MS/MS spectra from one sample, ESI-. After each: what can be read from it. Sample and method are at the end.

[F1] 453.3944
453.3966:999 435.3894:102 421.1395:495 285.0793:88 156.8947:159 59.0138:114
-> Ion formula C28H53O4-; adduct and structure open. A better scan would help confirm this. The spectrum may be mixed. Retention 5.0 min. Collision energy 30.

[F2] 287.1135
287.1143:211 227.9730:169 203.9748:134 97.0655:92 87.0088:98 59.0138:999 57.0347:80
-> Best ion formula, uncertain: C13H19O7-. Confidence 0.56. Retention 4.9 min. Collision energy 30.
Assigned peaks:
57.0347: C3H5O-
59.0138: C2H3O2-
87.0088: C3H3O3-
97.0655: C6H9O-
287.1143: C13H19O7- (precursor)

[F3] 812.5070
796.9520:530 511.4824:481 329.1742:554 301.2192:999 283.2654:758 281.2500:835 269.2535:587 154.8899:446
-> Best ion formula, uncertain: C43H75NO11P-. A better scan would help confirm this. Retention 4.9 min. Collision energy 30.

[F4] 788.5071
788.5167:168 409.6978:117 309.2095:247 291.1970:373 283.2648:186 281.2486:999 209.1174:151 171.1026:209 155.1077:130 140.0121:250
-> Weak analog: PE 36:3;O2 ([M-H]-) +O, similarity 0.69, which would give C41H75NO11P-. Retention 4.9 min. Collision energy 30.

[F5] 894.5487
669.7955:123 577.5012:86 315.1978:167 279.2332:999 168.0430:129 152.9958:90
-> Likely formula C47H80NO10P ([M+HCOO]-, ion C48H81NO12P-). Class: Glycerophospholipids. Confidence 0.83. Retention 4.9 min. Collision energy 30.
Assigned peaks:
152.9958: C3H6O5P-
168.0430: C4H11NO4P-
279.2332: C18H31O2-

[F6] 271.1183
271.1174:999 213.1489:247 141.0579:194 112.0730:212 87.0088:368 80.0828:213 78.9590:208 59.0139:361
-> Ion formula C13H19O6-; adduct and structure open. A better scan would help confirm this. Retention 4.9 min. Collision energy 30.

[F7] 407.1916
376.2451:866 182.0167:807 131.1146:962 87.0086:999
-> Best ion formula, uncertain: C18H31O10-. Some main peaks are unassigned, so the spectrum may be mixed. Retention 4.9 min. Collision energy 30.

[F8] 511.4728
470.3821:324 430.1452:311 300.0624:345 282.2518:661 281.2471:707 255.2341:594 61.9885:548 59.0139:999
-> Ion formula C32H63O4-; adduct and structure open. A better scan would help confirm this. Retention 5.0 min. Collision energy 30.

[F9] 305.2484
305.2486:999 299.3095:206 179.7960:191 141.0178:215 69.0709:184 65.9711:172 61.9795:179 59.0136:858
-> Best ion formula, uncertain: C20H33O2-. Confidence 0.82. The spectrum may be mixed. Retention 4.9 min. Collision energy 30.
Assigned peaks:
59.0136: C2H3O2-
69.0709: C5H9-
305.2486: C20H33O2- (precursor)

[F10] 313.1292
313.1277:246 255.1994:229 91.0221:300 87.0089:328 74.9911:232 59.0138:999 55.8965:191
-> Best ion formula, uncertain: C15H21O7-. A better scan would help confirm this. Confidence 0.83. The spectrum may be mixed. Retention 4.9 min. Collision energy 30.
Assigned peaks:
59.0138: C2H3O2-
87.0089: C3H3O3-
313.1277: C15H21O7- (precursor)

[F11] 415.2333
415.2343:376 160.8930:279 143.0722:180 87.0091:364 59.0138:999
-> Best ion formula, uncertain: C21H35O8-. Confidence 0.75. Retention 4.9 min. Collision energy 30.
Assigned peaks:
59.0138: C2H3O2-
87.0091: C3H3O3-
143.0722: C7H11O3-
415.2343: C21H35O8- (precursor)
Ranked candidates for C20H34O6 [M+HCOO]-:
Platenolide II, CCC1CC(C)C(O)C=CC=CCC(C)OC(=O)CC(O)C(OC)C1O: 0.48
other: 0.52

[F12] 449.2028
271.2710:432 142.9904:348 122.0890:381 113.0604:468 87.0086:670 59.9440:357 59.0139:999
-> Best ion formula, uncertain: C20H33O11-. A better scan would help confirm this. Confidence 0.77. The spectrum may be mixed. Retention 4.9 min. Collision energy 30.
Assigned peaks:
59.0139: C2H3O2-
87.0086: C3H3O3-
113.0604: C6H9O2-

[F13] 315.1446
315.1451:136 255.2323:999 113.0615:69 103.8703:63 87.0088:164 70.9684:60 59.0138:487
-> Best ion formula, uncertain: C15H23O7-. A better scan would help confirm this. Some main peaks are unassigned, so the spectrum may be mixed. Retention 4.9 min. Collision energy 30.

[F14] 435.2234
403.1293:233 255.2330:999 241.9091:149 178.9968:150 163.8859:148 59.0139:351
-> Best ion formula, uncertain: C20H35O10-. This ion alone may not settle the call. Confidence 0.71. The spectrum may be mixed. Retention 4.9 min. Collision energy 30.
Assigned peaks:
59.0139: C2H3O2-
255.2330: C16H31O2-

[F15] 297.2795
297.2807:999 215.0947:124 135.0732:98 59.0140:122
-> Best ion formula, uncertain: C19H37O2-. A better scan would help confirm this. The spectrum may be mixed. Retention 5.0 min. Collision energy 30.

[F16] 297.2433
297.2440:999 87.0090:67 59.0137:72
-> Likely formula C18H34O3 ([M-H]-, ion C18H33O3-). A better scan would help confirm this. Confidence 0.74. The spectrum may be mixed. Retention 4.9 min. Collision energy 30.
Assigned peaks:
59.0137: C2H3O2-
87.0090: C3H3O3-
297.2440: C18H33O3- (precursor)

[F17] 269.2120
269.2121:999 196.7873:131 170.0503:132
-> Ion formula C16H29O3-; adduct and structure open. A better scan would help confirm this. The spectrum may be mixed. Retention 5.0 min. Collision energy 30.

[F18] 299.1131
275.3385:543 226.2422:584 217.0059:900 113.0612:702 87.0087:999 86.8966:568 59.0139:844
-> Best ion formula, uncertain: C14H19O7-. The spectrum may be mixed. Retention 5.0 min. Collision energy 30.

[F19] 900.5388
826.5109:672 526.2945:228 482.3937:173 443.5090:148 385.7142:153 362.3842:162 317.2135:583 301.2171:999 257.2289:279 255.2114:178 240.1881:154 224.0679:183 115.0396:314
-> Ion formula C50H79NO11P-; adduct and structure open. A better scan would help confirm this. Retention 4.9 min. Collision energy 30.

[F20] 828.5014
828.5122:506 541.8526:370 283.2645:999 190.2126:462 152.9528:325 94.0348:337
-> Ion formula C43H75NO12P-; adduct and structure open. A better scan would help confirm this. Retention 4.9 min. Collision energy 30.

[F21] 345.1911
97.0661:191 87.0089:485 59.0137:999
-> Best ion formula, uncertain: C17H29O7-. Confidence 0.85. The spectrum may be mixed. Retention 5.0 min. Collision energy 30.
Assigned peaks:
59.0137: C2H3O2-
87.0089: C3H3O3-
97.0661: C6H9O-

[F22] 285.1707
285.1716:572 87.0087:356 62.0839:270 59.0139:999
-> Likely formula C15H26O5 ([M-H]-, ion C15H25O5-). Confidence 0.81. Retention 4.9 min. Collision energy 30.
Assigned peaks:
59.0139: C2H3O2-
87.0087: C3H3O3-
285.1716: C15H25O5- (precursor)

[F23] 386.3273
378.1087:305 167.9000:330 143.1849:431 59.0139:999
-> Best ion formula, uncertain: C22H44NO4-. Some main peaks are unassigned, so the spectrum may be mixed. Retention 5.0 min. Collision energy 30.

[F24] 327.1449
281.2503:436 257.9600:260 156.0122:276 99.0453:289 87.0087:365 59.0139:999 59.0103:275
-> Best ion formula, uncertain: C16H23O7-. A better scan would help confirm this. Confidence 0.90. The spectrum may be mixed. Retention 4.9 min. Collision energy 30.
Assigned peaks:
59.0139: C2H3O2-
87.0087: C3H3O3-
99.0453: C5H7O2-

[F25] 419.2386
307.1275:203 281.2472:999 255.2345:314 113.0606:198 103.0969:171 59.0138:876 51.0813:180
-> No confident match or formula. Retention 5.0 min. Collision energy 30.

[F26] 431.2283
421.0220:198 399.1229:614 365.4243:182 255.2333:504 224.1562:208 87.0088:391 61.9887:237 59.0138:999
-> Ion formula C21H35O9-; adduct and structure open. A better scan would help confirm this. Confidence 0.95. Retention 4.9 min. Collision energy 30.
Assigned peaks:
59.0138: C2H3O2-
87.0088: C3H3O3-
224.1562: C17H20-•
255.2333: C16H31O2-

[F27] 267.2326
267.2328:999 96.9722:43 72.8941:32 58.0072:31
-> Best ion formula, uncertain: C17H31O2-. A better scan would help confirm this. Retention 4.9 min. Collision energy 30.

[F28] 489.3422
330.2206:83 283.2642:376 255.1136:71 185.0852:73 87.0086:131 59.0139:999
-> Best ion formula, uncertain: C26H49O8-. This ion alone may not settle the call. Confidence 0.77. Retention 4.9 min. Collision energy 30.
Assigned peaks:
59.0139: C2H3O2-
87.0086: C3H3O3-
283.2642: C18H35O2-

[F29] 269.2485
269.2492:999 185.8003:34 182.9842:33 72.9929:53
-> Best ion formula, uncertain: C17H33O2-. A better scan would help confirm this. The spectrum may be mixed. Retention 4.9 min. Collision energy 30.

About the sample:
Organism: Caenorhabditis elegans
Acquired on: Thermo Orbitrap ID-X Tribrid
Sample: material: whole worms (day 1 adults); time: day 1 adult; medium: NGM plates with OP50, 51 mM NaCl; genotype: wild type; method: negative mode lipidomics, C18; chromatography: Reversed phase; Thermo Accucore Vanquish C18+ UHPLC (100 x 2.1mm, 1.5um)
Title: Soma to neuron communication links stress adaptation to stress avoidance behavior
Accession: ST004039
